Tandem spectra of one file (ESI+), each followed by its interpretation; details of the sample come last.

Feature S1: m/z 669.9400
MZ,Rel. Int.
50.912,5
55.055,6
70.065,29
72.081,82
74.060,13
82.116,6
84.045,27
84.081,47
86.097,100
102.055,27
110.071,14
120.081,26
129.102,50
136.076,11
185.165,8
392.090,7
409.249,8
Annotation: By mass alone: 136.076 C8H10NO+, 129.102 C6H13N2O+, 120.081 C8H10N+, 110.071 C5H8N3+, 102.055 C4H8NO2+, 86.097 C5H12N+, 84.081 C5H10N+, 84.045 C4H6NO+, 74.060 C3H8NO+, 72.081 C4H10N+, 70.065 C4H8N+, 55.055 C4H7+. Formula: undetermined. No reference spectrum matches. RT = 3.9 min

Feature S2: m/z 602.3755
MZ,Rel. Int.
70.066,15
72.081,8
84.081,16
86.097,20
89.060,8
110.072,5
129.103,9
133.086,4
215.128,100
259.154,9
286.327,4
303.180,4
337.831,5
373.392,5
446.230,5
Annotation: Likely formula C27H52O13 ([M+NH4]+, ion C27H56NO13+). (p = 0.73). RT = 4.0 min.
Chance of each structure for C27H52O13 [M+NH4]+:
  C#CCOCCOCCOCCOCCOCCOCCOCCOCCOCCOCCOCCOCCO 0.48
  none of these 0.52
Peak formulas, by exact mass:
  89.060: C4H9O2+
  133.086: C6H13O3+
  215.128: C11H19O4+
  259.154: C13H23O5+
  303.180: C15H27O6+

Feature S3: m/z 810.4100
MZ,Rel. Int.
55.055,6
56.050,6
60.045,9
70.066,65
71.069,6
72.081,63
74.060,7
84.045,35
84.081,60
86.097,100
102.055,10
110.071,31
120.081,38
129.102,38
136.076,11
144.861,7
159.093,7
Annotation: By mass alone: 136.076 C8H10NO+, 129.102 C6H13N2O+, 120.081 C8H10N+, 110.071 C5H8N3+, 102.055 C4H8NO2+, 86.097 C5H12N+, 84.081 C5H10N+, 84.045 C4H6NO+, 74.060 C3H8NO+, 72.081 C4H10N+, 70.066 C4H8N+, 60.045 C2H6NO+, 55.055 C4H7+. Formula: undetermined. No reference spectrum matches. RT = 4.4 min

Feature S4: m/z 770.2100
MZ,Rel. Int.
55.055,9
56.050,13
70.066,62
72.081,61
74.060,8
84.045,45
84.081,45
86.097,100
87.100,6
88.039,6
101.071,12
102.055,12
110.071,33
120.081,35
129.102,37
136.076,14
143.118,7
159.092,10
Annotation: By mass alone: 159.092 C10H11N2+, 143.118 C7H15N2O+, 136.076 C8H10NO+, 129.102 C6H13N2O+, 120.081 C8H10N+, 110.071 C5H8N3+, 102.055 C4H8NO2+, 101.071 C4H9N2O+, 88.039 C3H6NO2+, 86.097 C5H12N+, 84.081 C5H10N+, 84.045 C4H6NO+, 74.060 C3H8NO+, 72.081 C4H10N+, 70.066 C4H8N+, 56.050 C3H6N+, 55.055 C4H7+. Formula: undetermined. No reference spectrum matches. RT = 4.7 min

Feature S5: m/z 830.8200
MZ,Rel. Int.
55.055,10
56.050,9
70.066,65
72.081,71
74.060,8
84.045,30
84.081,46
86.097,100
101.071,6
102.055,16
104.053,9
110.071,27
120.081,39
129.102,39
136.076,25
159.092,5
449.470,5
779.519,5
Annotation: By mass alone: 159.092 C10H11N2+, 136.076 C8H10NO+, 129.102 C6H13N2O+, 120.081 C8H10N+, 110.071 C5H8N3+, 102.055 C4H8NO2+, 101.071 C4H9N2O+, 86.097 C5H12N+, 84.081 C5H10N+, 84.045 C4H6NO+, 74.060 C3H8NO+, 72.081 C4H10N+, 70.066 C4H8N+, 56.050 C3H6N+, 55.055 C4H7+. Formula: undetermined. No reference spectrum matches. RT = 5.1 min

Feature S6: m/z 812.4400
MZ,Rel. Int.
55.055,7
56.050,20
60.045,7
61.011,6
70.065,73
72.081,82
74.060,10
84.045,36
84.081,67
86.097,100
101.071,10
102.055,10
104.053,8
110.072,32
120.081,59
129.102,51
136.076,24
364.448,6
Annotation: By mass alone: 136.076 C8H10NO+, 129.102 C6H13N2O+, 120.081 C8H10N+, 110.072 C5H8N3+, 102.055 C4H8NO2+, 101.071 C4H9N2O+, 86.097 C5H12N+, 84.081 C5H10N+, 84.045 C4H6NO+, 74.060 C3H8NO+, 72.081 C4H10N+, 70.065 C4H8N+, 60.045 C2H6NO+, 56.050 C3H6N+, 55.055 C4H7+. Formula: undetermined. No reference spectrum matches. RT = 5.2 min

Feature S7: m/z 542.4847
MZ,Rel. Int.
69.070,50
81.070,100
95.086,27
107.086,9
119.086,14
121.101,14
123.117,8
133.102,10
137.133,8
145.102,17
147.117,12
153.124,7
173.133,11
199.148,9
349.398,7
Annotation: By mass alone: 147.117 C11H15+, 137.133 C10H17+, 133.102 C10H13+, 123.117 C9H15+, 121.101 C9H13+, 119.086 C9H11+, 107.086 C8H11+, 95.086 C7H11+, 81.070 C6H9+, 69.070 C5H9+. Formula: undetermined. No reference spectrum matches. RT = 9.8 min

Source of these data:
Species: Mus musculus
Mass spectrometer: Q Exactive
Study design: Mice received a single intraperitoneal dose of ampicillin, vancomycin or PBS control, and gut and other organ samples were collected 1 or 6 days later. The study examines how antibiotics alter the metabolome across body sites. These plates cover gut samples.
This injection: extract: methanol-water (1:1); material: esophagus; method: reverse phase C18, positive ESI, Q Exactive
Title: ABX 3D Mouse Plates 1-16
